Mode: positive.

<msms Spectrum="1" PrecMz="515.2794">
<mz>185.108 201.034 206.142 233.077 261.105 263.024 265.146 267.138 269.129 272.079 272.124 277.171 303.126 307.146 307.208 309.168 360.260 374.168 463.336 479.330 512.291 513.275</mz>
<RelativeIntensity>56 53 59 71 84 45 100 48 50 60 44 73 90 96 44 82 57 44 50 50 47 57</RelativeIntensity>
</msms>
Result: Ion formula C24H44NaO10+; adduct and structure open. This ion alone may not settle the call. Some main peaks are unassigned, so the spectrum may be mixed. RT 4.9 min.

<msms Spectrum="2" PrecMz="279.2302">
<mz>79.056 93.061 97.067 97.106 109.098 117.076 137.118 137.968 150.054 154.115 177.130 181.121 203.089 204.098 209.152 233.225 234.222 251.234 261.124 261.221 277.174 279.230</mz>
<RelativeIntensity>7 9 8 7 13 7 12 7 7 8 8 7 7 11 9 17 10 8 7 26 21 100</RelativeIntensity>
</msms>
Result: Best ion formula, uncertain: C18H31O2+. RT 4.9 min.

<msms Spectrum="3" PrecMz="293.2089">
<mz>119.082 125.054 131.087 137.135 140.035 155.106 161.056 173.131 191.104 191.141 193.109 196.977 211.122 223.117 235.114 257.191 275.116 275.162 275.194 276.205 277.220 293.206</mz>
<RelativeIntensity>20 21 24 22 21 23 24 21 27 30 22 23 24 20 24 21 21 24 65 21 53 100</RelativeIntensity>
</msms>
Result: Losses from the precursor: 2 H2O to 257.191. No confident formula. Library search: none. RT 4.9 min.

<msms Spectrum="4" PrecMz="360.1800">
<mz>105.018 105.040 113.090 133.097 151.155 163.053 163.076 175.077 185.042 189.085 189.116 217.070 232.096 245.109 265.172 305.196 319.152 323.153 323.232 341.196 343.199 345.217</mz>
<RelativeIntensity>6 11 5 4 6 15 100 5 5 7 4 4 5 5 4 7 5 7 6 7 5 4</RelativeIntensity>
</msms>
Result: Likely Di(propylene glycol) dibenzoate, CC(COCC(C)OC(=O)c1ccccc1)OC(=O)c1ccccc1 or a close isomer (C20H22O5, [M+NH4]+). Class: Benzene and substituted derivatives. This scan alone may not settle the call. (p = 0.79). RT 4.9 min.
Peak formulas, by exact mass: 319.152: C18H23O5+ (loss of C2H3N); 232.096: C13H14NO3+; 175.077: C11H11O2+; 163.076: C10H11O2+; 163.053: C13H7+; 105.018: C3H5O4+
Chance of each structure for C20H22O5 [M+NH4]+: Di(propylene glycol) dibenzoate, CC(COCC(C)OC(=O)c1ccccc1)OC(=O)c1ccccc1 (0.46); 2-(2-benzoyloxypropoxy)propyl benzoate, CC(COC(=O)c1ccccc1)OCC(C)OC(=O)c1ccccc1 (0.19); 2-(1-benzoyloxypropan-2-yloxy)propyl benzoate, CC(COC(=O)c1ccccc1)OC(C)COC(=O)c1ccccc1 (0.09); 3-(3-benzoyloxypropoxy)propyl benzoate, O=C(OCCCOCCCOC(=O)c1ccccc1)c1ccccc1 (0.08); none of these (0.18)

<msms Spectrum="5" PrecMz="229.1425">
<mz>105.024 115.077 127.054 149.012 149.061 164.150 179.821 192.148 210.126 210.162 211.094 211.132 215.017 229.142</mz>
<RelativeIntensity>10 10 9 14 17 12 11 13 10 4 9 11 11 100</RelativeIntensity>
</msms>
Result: Best ion formula, uncertain: C12H21O4+. This ion alone may not settle the call. RT 4.9 min.

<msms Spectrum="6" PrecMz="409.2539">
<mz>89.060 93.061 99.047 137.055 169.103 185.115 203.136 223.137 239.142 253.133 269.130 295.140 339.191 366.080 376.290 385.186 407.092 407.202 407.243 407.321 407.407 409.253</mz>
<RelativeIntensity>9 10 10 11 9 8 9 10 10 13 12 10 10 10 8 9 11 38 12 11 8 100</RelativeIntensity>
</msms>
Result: By mass alone: 89.060 C4H9O2+. Commonly read as 89.060 (polyethylene glycol unit), though other structures fit. No confident formula. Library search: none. RT 5.0 min.

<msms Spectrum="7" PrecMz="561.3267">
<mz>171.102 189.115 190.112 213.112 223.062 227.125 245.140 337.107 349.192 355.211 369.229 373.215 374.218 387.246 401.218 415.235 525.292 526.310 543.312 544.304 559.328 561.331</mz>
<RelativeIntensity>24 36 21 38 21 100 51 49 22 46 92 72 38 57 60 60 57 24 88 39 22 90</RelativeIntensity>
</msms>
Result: Ion formula C28H49O11+; adduct and structure open. This scan alone may not settle the call. RT 5.0 min.

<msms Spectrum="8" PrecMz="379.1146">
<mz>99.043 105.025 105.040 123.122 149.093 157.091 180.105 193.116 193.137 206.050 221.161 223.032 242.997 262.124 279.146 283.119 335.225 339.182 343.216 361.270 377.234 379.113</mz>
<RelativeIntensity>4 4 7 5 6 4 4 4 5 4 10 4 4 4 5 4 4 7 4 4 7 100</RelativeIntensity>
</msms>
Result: Best ion formula, uncertain: C20H20NaO6+. This ion alone may not settle the call. RT 5.0 min.

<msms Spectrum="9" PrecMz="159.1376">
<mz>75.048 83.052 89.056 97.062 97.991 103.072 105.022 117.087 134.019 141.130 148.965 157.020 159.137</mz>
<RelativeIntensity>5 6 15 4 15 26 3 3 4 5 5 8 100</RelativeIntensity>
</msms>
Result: Best ion formula, uncertain: C9H19O2+. This scan alone may not settle the call. RT 5.1 min.

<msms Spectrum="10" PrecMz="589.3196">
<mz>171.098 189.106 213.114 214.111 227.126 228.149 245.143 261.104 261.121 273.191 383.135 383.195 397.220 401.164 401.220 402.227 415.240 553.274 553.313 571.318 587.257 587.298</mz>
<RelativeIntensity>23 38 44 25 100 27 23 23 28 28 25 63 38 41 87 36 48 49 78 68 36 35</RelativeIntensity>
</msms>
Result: Best ion formula, uncertain: C29H49O12+. RT 5.1 min.
Peak formulas, by exact mass: 571.318: C29H47O11+ (loss of H2O); 401.220: C20H33O8+; 401.164: C15H29O12+; 397.220: C21H33O7+; 383.195: C16H31O10+; 227.126: C12H19O4+; 213.114: C11H17O4+

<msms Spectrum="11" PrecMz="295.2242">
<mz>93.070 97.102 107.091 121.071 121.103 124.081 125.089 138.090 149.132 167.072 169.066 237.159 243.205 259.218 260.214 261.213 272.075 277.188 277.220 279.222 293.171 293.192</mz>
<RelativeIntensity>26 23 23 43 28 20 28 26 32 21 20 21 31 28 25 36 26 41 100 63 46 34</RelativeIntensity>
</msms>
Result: Best ion formula, uncertain: C18H31O3+. This scan alone may not settle the call. Some main peaks are unassigned, so the spectrum may be mixed. RT 5.1 min.

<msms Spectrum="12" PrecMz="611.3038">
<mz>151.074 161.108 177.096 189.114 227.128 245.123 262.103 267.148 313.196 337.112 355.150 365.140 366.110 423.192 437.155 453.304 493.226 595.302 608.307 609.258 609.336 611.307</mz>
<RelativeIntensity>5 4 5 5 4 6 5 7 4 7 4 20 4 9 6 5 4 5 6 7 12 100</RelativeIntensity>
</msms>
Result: Ion formula C29H48NaO12+; adduct and structure open. This ion alone may not settle the call. RT 5.1 min.

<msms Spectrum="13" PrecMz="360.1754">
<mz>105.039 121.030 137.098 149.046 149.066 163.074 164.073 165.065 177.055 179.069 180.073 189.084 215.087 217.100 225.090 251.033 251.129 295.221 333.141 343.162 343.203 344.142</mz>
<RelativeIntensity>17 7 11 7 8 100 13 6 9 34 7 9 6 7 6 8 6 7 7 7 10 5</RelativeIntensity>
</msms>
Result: Likely Di(propylene glycol) dibenzoate, CC(COCC(C)OC(=O)c1ccccc1)OC(=O)c1ccccc1 or a close isomer (C20H22O5, [M+NH4]+). Class: Benzene and substituted derivatives. This scan alone may not settle the call. (p = 0.76). RT 5.1 min.
Peak formulas, by exact mass: 251.129: C14H19O4+; 225.090: C15H13O2+; 217.100: C17H13+; 215.087: C17H11+; 179.069: C10H11O3+; 177.055: C10H9O3+; 164.073: C9H10NO2+; 163.074: C10H11O2+; 149.046: C5H9O5+; 137.098: C9H13O+; 121.030: C7H5O2+
Chance of each structure for C20H22O5 [M+NH4]+: Di(propylene glycol) dibenzoate, CC(COCC(C)OC(=O)c1ccccc1)OC(=O)c1ccccc1 (0.42); 2-(2-benzoyloxypropoxy)propyl benzoate, CC(COC(=O)c1ccccc1)OCC(C)OC(=O)c1ccccc1 (0.17); 2-(1-benzoyloxypropan-2-yloxy)propyl benzoate, CC(COC(=O)c1ccccc1)OC(C)COC(=O)c1ccccc1 (0.09); 3-(3-benzoyloxypropoxy)propyl benzoate, O=C(OCCCOCCCOC(=O)c1ccccc1)c1ccccc1 (0.07); none of these (0.25)

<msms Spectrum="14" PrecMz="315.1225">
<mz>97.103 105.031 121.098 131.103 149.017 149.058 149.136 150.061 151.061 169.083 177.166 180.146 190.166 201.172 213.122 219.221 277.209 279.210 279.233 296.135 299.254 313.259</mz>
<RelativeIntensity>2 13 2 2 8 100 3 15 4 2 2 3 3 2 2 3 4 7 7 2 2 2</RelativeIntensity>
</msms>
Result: [M+H]+ of C18H18O5, probably Diethylene glycol dibenzoate, O=C(OCCOCCOC(=O)c1ccccc1)c1ccccc1. This scan alone may not settle the call. (p = 0.87). RT 5.1 min.
Peak formulas, by exact mass: 149.058: C9H9O2+ (piece *CCOC(=O)c1ccccc1)
Chance of each structure for C18H18O5 [M+H]+: Diethylene glycol dibenzoate, O=C(OCCOCCOC(=O)c1ccccc1)c1ccccc1 (0.87); none of these (0.13)

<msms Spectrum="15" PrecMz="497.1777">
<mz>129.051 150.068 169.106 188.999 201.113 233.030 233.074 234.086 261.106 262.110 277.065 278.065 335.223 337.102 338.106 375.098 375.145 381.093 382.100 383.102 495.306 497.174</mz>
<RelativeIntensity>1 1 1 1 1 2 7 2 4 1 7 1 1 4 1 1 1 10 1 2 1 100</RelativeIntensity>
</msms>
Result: C25H30NaO9+; most likely C25H30O9 as [M+Na]+. No structure assigned. Class: Benzene and substituted derivatives. This scan alone may not settle the call. (p = 0.86). RT 5.1 min.
Peak formulas, by exact mass: 497.174: precursor; 381.093: C19H18NaO7+; 337.102: C18H18NaO5+; 277.065: C12H14NaO6+; 233.030: C8H9O8+; 201.113: C10H17O4+; 188.999: C4H6NaO7+; 129.051: C4H10NaO3+

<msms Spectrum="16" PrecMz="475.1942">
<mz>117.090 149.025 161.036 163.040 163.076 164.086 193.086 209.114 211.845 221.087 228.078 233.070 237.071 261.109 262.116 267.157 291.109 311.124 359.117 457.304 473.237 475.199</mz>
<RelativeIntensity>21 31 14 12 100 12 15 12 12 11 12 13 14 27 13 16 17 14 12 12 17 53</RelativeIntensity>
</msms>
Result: C25H31O9+; most likely C25H30O9 as [M+H]+. No structure assigned. This ion alone may not settle the call. (p = 0.76). RT 5.1 min.
Peak formulas, by exact mass: 475.199: precursor; 291.109: C12H19O8+; 267.157: C15H23O4+; 193.086: C11H13O3+; 163.076: C10H11O2+; 163.040: C9H7O3+; 149.025: C8H5O3+; 117.090: C6H13O2+

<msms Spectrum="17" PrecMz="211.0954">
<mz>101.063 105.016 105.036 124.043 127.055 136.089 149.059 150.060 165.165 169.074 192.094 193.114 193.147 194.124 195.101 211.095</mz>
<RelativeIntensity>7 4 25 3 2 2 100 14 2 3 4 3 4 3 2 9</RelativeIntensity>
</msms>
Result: [M+H]+ of C11H14O4, probably 2-(2-Hydroxyethoxy)ethyl benzoate, O=C(OCCOCCO)c1ccccc1. Class: Benzene and substituted derivatives. This scan alone may not settle the call. (p = 0.76). RT 5.1 min.
Peak formulas, by exact mass: 211.095: precursor; 149.059: C9H9O2+ (piece *CCOC(=O)c1ccccc1)
Chance of each structure for C11H14O4 [M+H]+: 2-(2-Hydroxyethoxy)ethyl benzoate, O=C(OCCOCCO)c1ccccc1 (0.76); none of these (0.24)

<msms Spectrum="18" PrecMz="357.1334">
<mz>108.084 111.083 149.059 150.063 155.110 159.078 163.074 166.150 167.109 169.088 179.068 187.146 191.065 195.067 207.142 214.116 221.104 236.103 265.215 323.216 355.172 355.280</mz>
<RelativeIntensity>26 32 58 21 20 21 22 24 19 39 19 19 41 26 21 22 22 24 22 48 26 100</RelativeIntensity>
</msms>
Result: Best ion formula, uncertain: C20H21O6+. This scan alone may not settle the call. Some main peaks are unassigned, so the spectrum may be mixed. RT 5.1 min.

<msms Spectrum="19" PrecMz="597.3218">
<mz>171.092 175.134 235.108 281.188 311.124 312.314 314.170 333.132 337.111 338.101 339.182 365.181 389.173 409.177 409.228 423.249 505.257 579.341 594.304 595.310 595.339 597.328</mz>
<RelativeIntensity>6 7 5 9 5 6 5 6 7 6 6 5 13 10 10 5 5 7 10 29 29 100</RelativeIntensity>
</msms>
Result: Ion formula C29H50NaO11+; adduct and structure open. This ion alone may not settle the call. RT 5.2 min.

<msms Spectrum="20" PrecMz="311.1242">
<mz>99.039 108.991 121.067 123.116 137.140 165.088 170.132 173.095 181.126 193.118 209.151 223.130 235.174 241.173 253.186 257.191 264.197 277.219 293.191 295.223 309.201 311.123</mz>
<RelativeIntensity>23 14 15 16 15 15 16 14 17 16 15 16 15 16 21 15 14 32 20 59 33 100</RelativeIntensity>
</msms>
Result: Best ion formula, uncertain: C14H19N2O6+. This spectrum alone may not be enough to confirm it. Some main peaks are unassigned, so the spectrum may be mixed. RT 5.2 min.

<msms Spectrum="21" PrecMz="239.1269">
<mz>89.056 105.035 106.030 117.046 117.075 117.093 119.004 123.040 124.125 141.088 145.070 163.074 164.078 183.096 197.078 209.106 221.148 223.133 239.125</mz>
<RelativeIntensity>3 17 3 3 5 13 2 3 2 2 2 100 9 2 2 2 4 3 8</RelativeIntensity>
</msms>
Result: C13H19O4+; most likely C13H18O4 as [M+H]+. No structure assigned. Class: Benzene and substituted derivatives. This scan alone may not settle the call. (p = 0.93). RT 5.2 min.
Peak formulas, by exact mass: 163.074: C10H11O2+ (loss of C3H8O2); 117.093: C6H13O2+; 105.035: C7H5O+
Chance of each structure for C13H18O4 [M+H]+: 1-(2-hydroxypropoxy)propan-2-yl benzoate, CC(O)COCC(C)OC(=O)c1ccccc1 (0.17); 1-(1-hydroxypropan-2-yloxy)propan-2-yl benzoate, CC(CO)OCC(C)OC(=O)c1ccccc1 (0.08); 2-(2-hydroxypropoxy)propyl benzoate, CC(O)COC(C)COC(=O)c1ccccc1 (0.08); 3-(3-hydroxypropoxy)propyl benzoate, O=C(OCCCOCCCO)c1ccccc1 (0.05); 2-(1-hydroxypropan-2-yloxy)propyl benzoate, CC(CO)OC(C)COC(=O)c1ccccc1 (0.04); none of these (0.58)

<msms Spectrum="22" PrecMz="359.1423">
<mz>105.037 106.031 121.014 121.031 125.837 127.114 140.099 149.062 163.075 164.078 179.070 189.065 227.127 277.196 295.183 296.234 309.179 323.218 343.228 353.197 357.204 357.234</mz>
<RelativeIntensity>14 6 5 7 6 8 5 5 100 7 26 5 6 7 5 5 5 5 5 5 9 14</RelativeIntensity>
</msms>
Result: By mass alone: 127.114 C8H15O+. Formula candidates: C19H23N2O3S+ (score 0.30, explains 54%). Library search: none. RT 5.2 min.

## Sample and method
Organism or sample type: Homo sapiens
MS platform: maXis
Preparation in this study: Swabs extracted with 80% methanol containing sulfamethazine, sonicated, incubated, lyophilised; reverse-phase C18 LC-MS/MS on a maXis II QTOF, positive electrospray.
Clinical group: deceased
Method: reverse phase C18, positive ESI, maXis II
Treatment: decomposition of donor body outdoors
Material: skin swab
Extract: 80% methanol
Dataset: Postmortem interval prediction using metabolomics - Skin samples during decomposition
